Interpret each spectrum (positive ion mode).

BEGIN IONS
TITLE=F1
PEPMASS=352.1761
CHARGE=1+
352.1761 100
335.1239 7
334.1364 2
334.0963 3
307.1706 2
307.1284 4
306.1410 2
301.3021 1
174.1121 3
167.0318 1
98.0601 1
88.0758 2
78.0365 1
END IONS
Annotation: Fragments with one fitting formula: 98.0601 C5H8NO+, 88.0758 C4H10NO+. No confident formula. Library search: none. RT = 0.7 min

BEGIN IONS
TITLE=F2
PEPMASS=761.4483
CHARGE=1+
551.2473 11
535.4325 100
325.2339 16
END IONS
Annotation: Probably SQDG 28:0, C37H70O12S, as [M+Na]+. RT = 10.5 min.
Fragment ions: 551.2473 = C23H44NaO11S+; 325.2339 = C17H34NaO4+

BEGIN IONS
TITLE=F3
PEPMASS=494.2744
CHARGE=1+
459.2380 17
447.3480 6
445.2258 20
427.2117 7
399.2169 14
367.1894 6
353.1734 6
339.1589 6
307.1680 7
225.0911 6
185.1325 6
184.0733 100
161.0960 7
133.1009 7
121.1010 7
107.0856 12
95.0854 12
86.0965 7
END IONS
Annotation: Neutral losses: H2O + NH3 to 459.2380. Fragments with one fitting formula: 133.1009 C10H13+, 121.1010 C9H13+, 107.0856 C8H11+, 95.0854 C7H11+, 86.0965 C5H12N+. No confident formula. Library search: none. RT = 9.7 min

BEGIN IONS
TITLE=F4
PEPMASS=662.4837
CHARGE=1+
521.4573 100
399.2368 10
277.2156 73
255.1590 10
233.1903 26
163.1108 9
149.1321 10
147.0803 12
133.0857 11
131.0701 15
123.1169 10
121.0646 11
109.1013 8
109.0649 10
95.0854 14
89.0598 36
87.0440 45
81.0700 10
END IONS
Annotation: Ion formula probably C36H64N5O6+. This ion alone may not settle the call. RT = 10.8 min.
Fragment ions: 399.2368 = C19H33N3O6+•; 277.2156 = C18H29O2+; 233.1903 = C16H25O+; 163.1108 = C11H15O+; 149.1321 = C11H17+; 147.0803 = C10H11O+; 131.0701 = C6H11O3+; 123.1169 = C9H15+; 121.0646 = C8H9O+; 109.1013 = C8H13+; 109.0649 = C7H9O+; 95.0854 = C7H11+; 87.0440 = C4H7O2+; 81.0700 = C6H9+

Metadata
Source given for the study: environmental samples
Acquired on: Q Exactive
Preparation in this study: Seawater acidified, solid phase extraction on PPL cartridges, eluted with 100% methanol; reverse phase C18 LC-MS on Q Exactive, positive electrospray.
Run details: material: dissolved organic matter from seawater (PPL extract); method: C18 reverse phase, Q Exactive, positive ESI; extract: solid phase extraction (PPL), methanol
Study: Lab ETNP 2017 and 2018
